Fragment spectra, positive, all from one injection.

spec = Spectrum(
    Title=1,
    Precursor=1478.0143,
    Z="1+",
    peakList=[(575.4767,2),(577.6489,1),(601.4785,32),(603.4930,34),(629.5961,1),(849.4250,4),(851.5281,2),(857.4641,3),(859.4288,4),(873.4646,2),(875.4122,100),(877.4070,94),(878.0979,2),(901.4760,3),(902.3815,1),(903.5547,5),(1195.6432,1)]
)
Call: Best ion formula, uncertain: C81H148NaO17P2+. A better scan would help confirm this. Much of the strong signal is not assigned to this ion. RT = 1538 s

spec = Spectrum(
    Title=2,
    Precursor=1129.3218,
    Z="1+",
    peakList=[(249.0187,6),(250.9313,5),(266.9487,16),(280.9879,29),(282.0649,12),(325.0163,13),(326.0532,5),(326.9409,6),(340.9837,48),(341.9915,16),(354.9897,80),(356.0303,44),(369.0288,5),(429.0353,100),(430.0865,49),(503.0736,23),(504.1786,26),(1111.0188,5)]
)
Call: Likely siloxane background ion. A better scan would help confirm this. Confidence 0.93. RT = 1542 s

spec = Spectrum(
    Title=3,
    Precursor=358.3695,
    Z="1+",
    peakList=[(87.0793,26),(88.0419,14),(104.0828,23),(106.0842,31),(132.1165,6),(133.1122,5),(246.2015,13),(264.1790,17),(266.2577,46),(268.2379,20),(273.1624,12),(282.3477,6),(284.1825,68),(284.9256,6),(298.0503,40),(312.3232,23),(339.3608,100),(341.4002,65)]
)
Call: Best ion formula, uncertain: C22H48NO2+. Much of the strong signal is not assigned to this ion. RT = 1546 s

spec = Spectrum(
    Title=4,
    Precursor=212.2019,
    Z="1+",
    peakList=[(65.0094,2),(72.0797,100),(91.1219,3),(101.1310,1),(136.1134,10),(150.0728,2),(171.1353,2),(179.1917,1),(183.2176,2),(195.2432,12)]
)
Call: Best ion formula, uncertain: C13H26NO+. RT = 1547 s

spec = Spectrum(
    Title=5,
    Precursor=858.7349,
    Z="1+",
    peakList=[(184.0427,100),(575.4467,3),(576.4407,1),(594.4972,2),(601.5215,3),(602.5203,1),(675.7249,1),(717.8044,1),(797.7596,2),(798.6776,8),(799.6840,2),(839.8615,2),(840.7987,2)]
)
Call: Best ion formula, uncertain: C50H101NO7P+. A better scan would help confirm this. RT = 1549 s

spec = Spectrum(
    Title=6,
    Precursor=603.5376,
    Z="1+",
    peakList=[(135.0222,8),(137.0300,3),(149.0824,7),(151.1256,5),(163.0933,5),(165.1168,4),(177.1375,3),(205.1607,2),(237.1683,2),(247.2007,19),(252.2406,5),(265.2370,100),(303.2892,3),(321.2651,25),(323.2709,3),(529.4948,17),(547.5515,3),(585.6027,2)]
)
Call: Best ion formula, uncertain: C39H71O4+. A better scan would help confirm this. Much of the strong signal is not assigned to this ion. RT = 1551 s

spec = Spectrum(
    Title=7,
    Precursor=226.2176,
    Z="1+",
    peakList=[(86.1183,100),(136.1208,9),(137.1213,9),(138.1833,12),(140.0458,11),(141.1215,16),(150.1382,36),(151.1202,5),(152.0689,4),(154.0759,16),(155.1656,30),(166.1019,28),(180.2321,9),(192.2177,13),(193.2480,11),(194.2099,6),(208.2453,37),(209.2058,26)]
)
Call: Best ion formula, uncertain: C14H28NO+. A better scan would help confirm this. Much of the strong signal is not assigned to this ion. RT = 1552 s

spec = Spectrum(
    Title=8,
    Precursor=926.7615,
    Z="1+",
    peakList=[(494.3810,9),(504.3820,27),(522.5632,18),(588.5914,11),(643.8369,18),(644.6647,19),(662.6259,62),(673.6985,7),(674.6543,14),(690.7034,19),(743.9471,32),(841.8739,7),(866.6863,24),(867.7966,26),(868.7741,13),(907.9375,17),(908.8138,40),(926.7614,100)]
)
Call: Best ion formula, uncertain: C54H105NO8P+. This ion alone may not settle the call. RT = 1554 s

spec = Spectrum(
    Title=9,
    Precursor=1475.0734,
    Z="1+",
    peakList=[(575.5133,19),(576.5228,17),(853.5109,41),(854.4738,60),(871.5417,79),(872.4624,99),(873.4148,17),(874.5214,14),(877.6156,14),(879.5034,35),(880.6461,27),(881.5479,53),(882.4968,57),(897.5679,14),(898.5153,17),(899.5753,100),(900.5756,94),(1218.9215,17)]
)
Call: Best ion formula, uncertain: C81H154NO17P2+. Much of the strong signal is not assigned to this ion. RT = 1555 s

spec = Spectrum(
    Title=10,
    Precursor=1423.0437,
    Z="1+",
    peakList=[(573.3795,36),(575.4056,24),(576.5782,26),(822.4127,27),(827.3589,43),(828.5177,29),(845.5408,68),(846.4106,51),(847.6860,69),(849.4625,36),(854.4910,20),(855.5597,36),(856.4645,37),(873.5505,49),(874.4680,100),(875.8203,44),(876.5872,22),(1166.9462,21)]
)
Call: Best ion formula, uncertain: C77H150NO17P2+. Much of the strong signal is not assigned to this ion. RT = 1557 s

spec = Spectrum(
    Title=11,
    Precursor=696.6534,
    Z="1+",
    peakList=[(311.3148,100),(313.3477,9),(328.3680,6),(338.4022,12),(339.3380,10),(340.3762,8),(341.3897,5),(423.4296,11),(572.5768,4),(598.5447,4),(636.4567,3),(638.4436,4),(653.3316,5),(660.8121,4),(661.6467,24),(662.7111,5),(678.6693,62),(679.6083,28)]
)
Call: Best ion formula, uncertain: C43H86NO5+. Much of the strong signal is not assigned to this ion. RT = 1559 s

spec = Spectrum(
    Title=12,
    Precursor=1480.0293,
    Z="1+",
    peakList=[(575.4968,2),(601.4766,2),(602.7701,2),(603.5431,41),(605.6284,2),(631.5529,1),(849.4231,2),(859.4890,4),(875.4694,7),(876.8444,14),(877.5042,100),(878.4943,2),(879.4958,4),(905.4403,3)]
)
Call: Best ion formula, uncertain: C81H150NaO17P2+. A better scan would help confirm this. Much of the strong signal is not assigned to this ion. RT = 1559 s

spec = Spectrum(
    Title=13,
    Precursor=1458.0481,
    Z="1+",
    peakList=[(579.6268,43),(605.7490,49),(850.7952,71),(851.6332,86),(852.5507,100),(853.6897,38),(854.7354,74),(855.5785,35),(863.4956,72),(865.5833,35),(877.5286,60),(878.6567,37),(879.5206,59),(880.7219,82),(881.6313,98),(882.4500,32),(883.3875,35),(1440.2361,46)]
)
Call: Best ion formula, uncertain: C81H151O17P2+. This ion alone may not settle the call. Much of the strong signal is not assigned to this ion. RT = 1560 s

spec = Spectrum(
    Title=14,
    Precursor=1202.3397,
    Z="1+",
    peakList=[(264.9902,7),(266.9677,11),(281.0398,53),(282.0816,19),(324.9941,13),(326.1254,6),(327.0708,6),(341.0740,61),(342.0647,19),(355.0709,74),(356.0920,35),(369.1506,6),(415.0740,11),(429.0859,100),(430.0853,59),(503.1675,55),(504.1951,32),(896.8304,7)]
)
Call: Likely siloxane background ion. A better scan would help confirm this. Confidence 0.93. RT = 1561 s

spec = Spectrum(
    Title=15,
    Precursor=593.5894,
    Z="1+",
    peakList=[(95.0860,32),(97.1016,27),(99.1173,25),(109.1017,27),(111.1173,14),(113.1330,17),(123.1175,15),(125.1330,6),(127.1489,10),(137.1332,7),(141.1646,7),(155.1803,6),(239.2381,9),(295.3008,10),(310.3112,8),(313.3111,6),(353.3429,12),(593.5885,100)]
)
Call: Best ion formula, uncertain: C39H77O3+. This ion alone may not settle the call. Confidence 0.62. RT = 1563 s.
Annotated peaks: 95.0860 C7H11+ | 97.1016 C7H13+ | 99.1173 C7H15+ | 109.1017 C8H13+ | 111.1173 C8H15+ | 113.1330 C8H17+ | 123.1175 C9H15+ | 125.1330 C9H17+ | 127.1489 C9H19+ | 137.1332 C10H17+ | 141.1646 C10H21+ | 155.1803 C11H23+ | 239.2381 C16H31O+ | 295.3008 C20H39O+ | 313.3111 C20H41O2+ | 353.3429 C23H45O2+ | 593.5885 C39H77O3+ (precursor)

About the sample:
Source: Homo sapiens
Acquired on: LTQ Orbitrap Velos
Sample metadata: time: 48 h; treatment: viral protein NSP8 plasmid; material: cells; strain: HEK293T
Dataset: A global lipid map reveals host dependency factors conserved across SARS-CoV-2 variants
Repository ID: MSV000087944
